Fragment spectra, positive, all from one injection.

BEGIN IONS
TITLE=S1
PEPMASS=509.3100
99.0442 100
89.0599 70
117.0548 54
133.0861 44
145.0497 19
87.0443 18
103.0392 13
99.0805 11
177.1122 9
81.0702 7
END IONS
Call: Small ions: 145.0497 C6H9O4+, 117.0548 C5H9O3+, 103.0392 C4H7O3+, 99.0805 C6H11O+, 99.0442 C5H7O2+, 89.0599 C4H9O2+, 87.0443 C4H7O2+, 81.0702 C6H9+. Often a marker: 89.0599 (polyethylene glycol unit); isomers are possible. Ranked ion formulas (unconfirmed): C28H45O8+ (score 0.26, explains 95%). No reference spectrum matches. Retention time: 7.1 min.

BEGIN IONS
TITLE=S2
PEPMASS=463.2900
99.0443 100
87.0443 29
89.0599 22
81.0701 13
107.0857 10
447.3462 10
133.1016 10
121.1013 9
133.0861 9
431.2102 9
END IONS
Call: Small ions: 121.1013 C9H13+, 107.0857 C8H11+, 99.0443 C5H7O2+, 89.0599 C4H9O2+, 87.0443 C4H7O2+, 81.0701 C6H9+. Often a marker: 89.0599 (polyethylene glycol unit); isomers are possible. Ranked ion formulas (unconfirmed): C23H43O9+ (score 0.26, explains 87%). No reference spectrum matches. Retention time: 8.2 min.

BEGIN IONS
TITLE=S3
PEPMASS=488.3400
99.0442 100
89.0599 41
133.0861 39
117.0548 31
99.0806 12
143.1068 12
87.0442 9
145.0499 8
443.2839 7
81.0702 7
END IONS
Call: Small ions: 145.0499 C6H9O4+, 143.1068 C8H15O2+, 117.0548 C5H9O3+, 99.0806 C6H11O+, 99.0442 C5H7O2+, 89.0599 C4H9O2+, 87.0442 C4H7O2+, 81.0702 C6H9+. Often a marker: 89.0599 (polyethylene glycol unit); isomers are possible. Formula: undetermined. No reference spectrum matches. Retention time: 4.9 min.

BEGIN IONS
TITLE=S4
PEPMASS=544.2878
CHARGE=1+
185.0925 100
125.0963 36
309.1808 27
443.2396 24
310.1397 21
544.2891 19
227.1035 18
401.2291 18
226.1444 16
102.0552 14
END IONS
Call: Small ions: 125.0963 C8H13O+, 102.0552 C4H8NO2+. Ranked ion formulas (unconfirmed): C25H42N3O10+ (score 0.21, explains 96%). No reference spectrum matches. Retention time: 7.2 min.

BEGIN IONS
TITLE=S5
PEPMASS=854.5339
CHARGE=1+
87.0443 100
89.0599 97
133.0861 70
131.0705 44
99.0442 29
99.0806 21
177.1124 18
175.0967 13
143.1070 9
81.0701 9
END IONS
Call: Likely formula C38H76O19 ([M+NH4]+, ion C38H80NO19+). (p = 0.72). Retention time: 6.8 min.
Assigned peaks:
  177.1124: C8H17O4+
  175.0967: C8H15O4+
  143.1070: C8H15O2+
  131.0705: C6H11O3+
  99.0806: C6H11O+
  99.0442: C5H7O2+
  89.0599: C4H9O2+
  87.0443: C4H7O2+
  81.0701: C6H9+

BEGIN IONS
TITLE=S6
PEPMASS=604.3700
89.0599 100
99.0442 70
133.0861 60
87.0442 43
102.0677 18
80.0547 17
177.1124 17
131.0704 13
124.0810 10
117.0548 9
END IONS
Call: Ranked ion formulas (unconfirmed): C30H54NO11+ (score 0.68, explains 82%). Under C30H54NO11+: assigned ions: 177.1124 C8H17O4+, 131.0704 C6H11O3+, 117.0548 C5H9O3+, 99.0442 C5H7O2+, 89.0599 C4H9O2+, 87.0442 C4H7O2+. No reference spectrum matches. Retention time: 7.4 min.

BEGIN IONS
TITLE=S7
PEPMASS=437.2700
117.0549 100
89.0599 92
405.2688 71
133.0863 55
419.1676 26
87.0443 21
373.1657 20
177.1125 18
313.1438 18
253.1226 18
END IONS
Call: Small ions: 117.0549 C5H9O3+, 89.0599 C4H9O2+, 87.0443 C4H7O2+. Often a marker: 89.0599 (polyethylene glycol unit); isomers are possible. Formula: undetermined. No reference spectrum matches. Retention time: 5.8 min.

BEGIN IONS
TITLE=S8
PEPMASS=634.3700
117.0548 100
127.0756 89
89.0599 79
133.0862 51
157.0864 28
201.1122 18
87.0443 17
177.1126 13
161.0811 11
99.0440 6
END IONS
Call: Small ions: 161.0811 C7H13O4+, 157.0864 C8H13O3+, 127.0756 C7H11O2+, 117.0548 C5H9O3+, 99.0440 C5H7O2+, 89.0599 C4H9O2+, 87.0443 C4H7O2+. Often a marker: 89.0599 (polyethylene glycol unit); isomers are possible. Ranked ion formulas (unconfirmed): C33H52N3O9+ (score 0.45, explains 92%). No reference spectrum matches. Retention time: 6.0 min.

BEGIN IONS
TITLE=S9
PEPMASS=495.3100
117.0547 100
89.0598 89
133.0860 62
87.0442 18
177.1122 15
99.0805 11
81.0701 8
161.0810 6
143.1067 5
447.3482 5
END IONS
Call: Small ions: 161.0810 C7H13O4+, 143.1067 C8H15O2+, 117.0547 C5H9O3+, 99.0805 C6H11O+, 89.0598 C4H9O2+, 87.0442 C4H7O2+, 81.0701 C6H9+. Often a marker: 89.0598 (polyethylene glycol unit); isomers are possible. Formula: undetermined. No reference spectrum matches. Retention time: 6.8 min.

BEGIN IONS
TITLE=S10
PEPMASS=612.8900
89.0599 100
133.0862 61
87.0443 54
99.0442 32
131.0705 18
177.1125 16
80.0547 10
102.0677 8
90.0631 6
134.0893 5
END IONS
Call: Small ions: 131.0705 C6H11O3+, 99.0442 C5H7O2+, 89.0599 C4H9O2+, 87.0443 C4H7O2+. Often a marker: 89.0599 (polyethylene glycol unit); isomers are possible. Formula: undetermined. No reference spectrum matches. Retention time: 7.3 min.

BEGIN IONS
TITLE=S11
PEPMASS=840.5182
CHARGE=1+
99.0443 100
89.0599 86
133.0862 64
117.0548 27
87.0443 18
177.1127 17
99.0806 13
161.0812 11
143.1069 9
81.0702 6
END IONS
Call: Small ions: 161.0812 C7H13O4+, 143.1069 C8H15O2+, 117.0548 C5H9O3+, 99.0806 C6H11O+, 99.0443 C5H7O2+, 89.0599 C4H9O2+, 87.0443 C4H7O2+, 81.0702 C6H9+. Often a marker: 89.0599 (polyethylene glycol unit); isomers are possible. Formula: undetermined. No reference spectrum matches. Retention time: 6.2 min.

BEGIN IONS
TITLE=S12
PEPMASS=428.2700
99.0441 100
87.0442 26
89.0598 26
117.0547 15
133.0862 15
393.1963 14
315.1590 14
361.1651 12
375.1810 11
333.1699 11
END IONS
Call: Small ions: 117.0547 C5H9O3+, 99.0441 C5H7O2+, 89.0598 C4H9O2+, 87.0442 C4H7O2+. Often a marker: 89.0598 (polyethylene glycol unit); isomers are possible. Formula: undetermined. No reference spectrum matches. Retention time: 7.0 min.

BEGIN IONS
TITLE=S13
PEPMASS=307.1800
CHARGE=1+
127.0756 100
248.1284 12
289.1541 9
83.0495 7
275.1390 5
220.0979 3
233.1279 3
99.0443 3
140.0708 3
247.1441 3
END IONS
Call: Small ions: 127.0756 C7H11O2+, 83.0495 C5H7O+. Formula: undetermined. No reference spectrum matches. Retention time: 3.9 min.

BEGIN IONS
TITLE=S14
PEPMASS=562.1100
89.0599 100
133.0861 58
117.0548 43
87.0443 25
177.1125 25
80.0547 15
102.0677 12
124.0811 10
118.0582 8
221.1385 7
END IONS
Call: Small ions: 117.0548 C5H9O3+, 89.0599 C4H9O2+, 87.0443 C4H7O2+. Often a marker: 89.0599 (polyethylene glycol unit); isomers are possible. Formula: undetermined. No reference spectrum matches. Retention time: 6.8 min.

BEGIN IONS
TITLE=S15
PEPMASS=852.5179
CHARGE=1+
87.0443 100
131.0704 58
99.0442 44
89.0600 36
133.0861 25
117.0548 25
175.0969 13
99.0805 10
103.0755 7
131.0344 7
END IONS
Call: Small ions: 131.0704 C6H11O3+, 131.0344 C5H7O4+, 117.0548 C5H9O3+, 103.0755 C5H11O2+, 99.0805 C6H11O+, 99.0442 C5H7O2+, 89.0600 C4H9O2+, 87.0443 C4H7O2+. Often a marker: 89.0600 (polyethylene glycol unit); isomers are possible. Formula: undetermined. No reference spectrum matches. Retention time: 7.8 min.

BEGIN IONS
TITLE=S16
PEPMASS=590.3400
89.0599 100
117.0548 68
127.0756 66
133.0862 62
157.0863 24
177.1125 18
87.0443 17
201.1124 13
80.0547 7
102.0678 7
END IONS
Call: Small ions: 157.0863 C8H13O3+, 127.0756 C7H11O2+, 117.0548 C5H9O3+, 89.0599 C4H9O2+, 87.0443 C4H7O2+. Often a marker: 89.0599 (polyethylene glycol unit); isomers are possible. Formula: undetermined. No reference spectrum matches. Retention time: 5.8 min.

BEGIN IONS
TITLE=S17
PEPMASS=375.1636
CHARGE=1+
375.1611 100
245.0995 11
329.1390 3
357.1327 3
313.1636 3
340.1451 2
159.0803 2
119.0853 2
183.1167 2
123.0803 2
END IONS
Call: Ion formula probably C15H28NaO9+. Another ion of the same compound would help confirm this. (p = 0.54). Retention time: 4.9 min.
Assigned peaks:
  375.1611: precursor
  313.1636: C14H26NaO6+ loss of CH2O3
  245.0995: C9H18NaO6+ loss of C6H10O3
  183.1167: C14H15+ loss of CH13NaO9
  159.0803: C11H11O+
  123.0803: C8H11O+
  119.0853: C9H11+

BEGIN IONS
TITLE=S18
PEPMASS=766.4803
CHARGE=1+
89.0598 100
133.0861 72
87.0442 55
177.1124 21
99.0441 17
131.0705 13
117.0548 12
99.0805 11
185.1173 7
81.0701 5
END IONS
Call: Likely formula C34H68O17 ([M+NH4]+, ion C34H72NO17+). (p = 0.90). Retention time: 6.8 min.
Assigned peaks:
  185.1173: C10H17O3+
  177.1124: C8H17O4+
  131.0705: C6H11O3+
  117.0548: C5H9O3+
  99.0805: C6H11O+
  99.0441: C5H7O2+
  89.0598: C4H9O2+
  87.0442: C4H7O2+
  81.0701: C6H9+

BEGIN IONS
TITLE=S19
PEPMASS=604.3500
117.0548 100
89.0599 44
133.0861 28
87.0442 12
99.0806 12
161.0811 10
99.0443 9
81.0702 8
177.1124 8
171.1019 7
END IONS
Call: Small ions: 171.1019 C9H15O3+, 161.0811 C7H13O4+, 117.0548 C5H9O3+, 99.0806 C6H11O+, 99.0443 C5H7O2+, 89.0599 C4H9O2+, 87.0442 C4H7O2+, 81.0702 C6H9+. Often a marker: 89.0599 (polyethylene glycol unit); isomers are possible. Ranked ion formulas (unconfirmed): C33H50NO9+ (score 0.44, explains 93%). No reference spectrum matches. Retention time: 7.0 min.

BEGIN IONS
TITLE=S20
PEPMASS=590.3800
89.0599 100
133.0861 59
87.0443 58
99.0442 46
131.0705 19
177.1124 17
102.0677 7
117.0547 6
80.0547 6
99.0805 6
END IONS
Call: Small ions: 131.0705 C6H11O3+, 117.0547 C5H9O3+, 99.0805 C6H11O+, 99.0442 C5H7O2+, 89.0599 C4H9O2+, 87.0443 C4H7O2+. Often a marker: 89.0599 (polyethylene glycol unit); isomers are possible. Formula: undetermined. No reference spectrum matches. Retention time: 7.2 min.

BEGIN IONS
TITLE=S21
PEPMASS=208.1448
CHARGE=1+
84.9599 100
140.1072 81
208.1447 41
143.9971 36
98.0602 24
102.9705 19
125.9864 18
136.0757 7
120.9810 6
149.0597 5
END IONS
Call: Small ions: 140.1072 C8H14NO+, 136.0757 C8H10NO+, 98.0602 C5H8NO+. Formula: undetermined. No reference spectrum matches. Retention time: 4.4 min.

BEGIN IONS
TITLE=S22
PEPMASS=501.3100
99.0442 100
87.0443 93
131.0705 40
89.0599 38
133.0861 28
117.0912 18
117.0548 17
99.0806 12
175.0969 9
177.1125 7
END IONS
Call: Small ions: 131.0705 C6H11O3+, 117.0912 C6H13O2+, 117.0548 C5H9O3+, 99.0806 C6H11O+, 99.0442 C5H7O2+, 89.0599 C4H9O2+, 87.0443 C4H7O2+. Often a marker: 89.0599 (polyethylene glycol unit); isomers are possible. Formula: undetermined. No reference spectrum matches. Retention time: 7.8 min.

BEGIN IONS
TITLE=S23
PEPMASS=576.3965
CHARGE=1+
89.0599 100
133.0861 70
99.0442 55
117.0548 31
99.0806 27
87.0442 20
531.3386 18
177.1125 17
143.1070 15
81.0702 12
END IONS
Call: Likely formula C26H54O12 ([M+NH4]+, ion C26H58NO12+). (p = 0.83). Retention time: 5.2 min.
Assigned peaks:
  531.3386: C24H51O12+ loss of C2H7N
  177.1125: C8H17O4+
  143.1070: C8H15O2+
  117.0548: C5H9O3+
  99.0806: C6H11O+
  99.0442: C5H7O2+
  89.0599: C4H9O2+
  87.0442: C4H7O2+
  81.0702: C6H9+
Possible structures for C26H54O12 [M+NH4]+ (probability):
  CCCCOCCOCCOCCOCCOCCOCCOCCOCCOCCOCCOCCO, p=0.10
  other, p=0.90

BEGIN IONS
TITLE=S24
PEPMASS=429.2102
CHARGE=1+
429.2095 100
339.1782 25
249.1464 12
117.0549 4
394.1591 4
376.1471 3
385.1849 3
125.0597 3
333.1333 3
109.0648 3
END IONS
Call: Precursor loses C6H12O6 to 249.1464. Small ions: 125.0597 C7H9O2+, 117.0549 C5H9O3+, 109.0648 C7H9O+. Ranked ion formulas (unconfirmed): C19H34NaO9+ (score 0.25, explains 79%). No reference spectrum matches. Retention time: 5.0 min.

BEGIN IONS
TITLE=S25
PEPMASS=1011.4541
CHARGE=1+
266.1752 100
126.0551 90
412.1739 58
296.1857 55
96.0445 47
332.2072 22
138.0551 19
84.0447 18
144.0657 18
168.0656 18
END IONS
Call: Small ions: 168.0656 C8H10NO3+, 144.0657 C6H10NO3+, 138.0551 C7H8NO2+, 126.0551 C6H8NO2+, 96.0445 C5H6NO+, 84.0447 C4H6NO+. Often a marker: 84.0447 (glutamate or glutamine fragment); isomers are possible. Formula: undetermined. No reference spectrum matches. Retention time: 8.0 min.

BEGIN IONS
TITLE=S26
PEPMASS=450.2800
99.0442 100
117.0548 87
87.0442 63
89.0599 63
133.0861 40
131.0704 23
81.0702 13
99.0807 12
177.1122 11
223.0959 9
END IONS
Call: Small ions: 131.0704 C6H11O3+, 117.0548 C5H9O3+, 99.0807 C6H11O+, 99.0442 C5H7O2+, 89.0599 C4H9O2+, 87.0442 C4H7O2+, 81.0702 C6H9+. Often a marker: 89.0599 (polyethylene glycol unit); isomers are possible. Formula: undetermined. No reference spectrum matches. Retention time: 7.7 min.

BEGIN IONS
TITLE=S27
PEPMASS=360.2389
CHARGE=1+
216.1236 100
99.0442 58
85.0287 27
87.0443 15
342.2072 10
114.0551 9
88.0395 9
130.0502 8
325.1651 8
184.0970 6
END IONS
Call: Ion formula probably C18H34NO6+. A better scan would help confirm this. (p = 0.75). Retention time: 6.3 min.
Assigned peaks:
  216.1236: C10H18NO4+ loss of C8H16O2
  184.0970: C9H14NO3+ loss of C9H20O3
  130.0502: C5H8NO3+
  114.0551: C5H8NO2+
  99.0442: C5H7O2+
  88.0395: C3H6NO2+
  87.0443: C4H7O2+
  85.0287: C4H5O2+

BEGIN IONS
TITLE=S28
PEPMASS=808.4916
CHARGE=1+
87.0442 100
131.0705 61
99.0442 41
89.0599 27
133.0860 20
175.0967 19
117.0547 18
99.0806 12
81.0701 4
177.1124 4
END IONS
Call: Small ions: 131.0705 C6H11O3+, 117.0547 C5H9O3+, 99.0806 C6H11O+, 99.0442 C5H7O2+, 89.0599 C4H9O2+, 87.0442 C4H7O2+. Often a marker: 89.0599 (polyethylene glycol unit); isomers are possible. Formula: undetermined. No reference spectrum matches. Retention time: 7.7 min.

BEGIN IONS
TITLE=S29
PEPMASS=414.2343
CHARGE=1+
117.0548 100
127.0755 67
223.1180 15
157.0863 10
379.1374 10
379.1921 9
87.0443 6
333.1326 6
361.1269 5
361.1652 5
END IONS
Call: Ion formula probably C17H36NO10+. (p = 0.56). Retention time: 5.1 min.
Assigned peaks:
  223.1180: C9H19O6+ loss of C8H17NO4
  157.0863: C8H13O3+
  127.0755: C7H11O2+
  117.0548: C5H9O3+
  87.0443: C4H7O2+

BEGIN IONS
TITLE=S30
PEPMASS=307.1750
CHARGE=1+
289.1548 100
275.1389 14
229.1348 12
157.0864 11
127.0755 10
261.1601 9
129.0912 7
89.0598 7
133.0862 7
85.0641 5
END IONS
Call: Small ions: 157.0864 C8H13O3+, 129.0912 C7H13O2+, 127.0755 C7H11O2+, 89.0598 C4H9O2+. Formula: undetermined. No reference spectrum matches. Retention time: 4.1 min.

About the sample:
Source given for the study: environmental samples
Instrument: Q Exactive
Study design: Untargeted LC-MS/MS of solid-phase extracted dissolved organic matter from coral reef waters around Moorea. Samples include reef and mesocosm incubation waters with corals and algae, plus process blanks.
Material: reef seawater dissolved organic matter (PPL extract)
Extract: solid-phase extraction (PPL)
Setting: coral reef, Moorea
Title: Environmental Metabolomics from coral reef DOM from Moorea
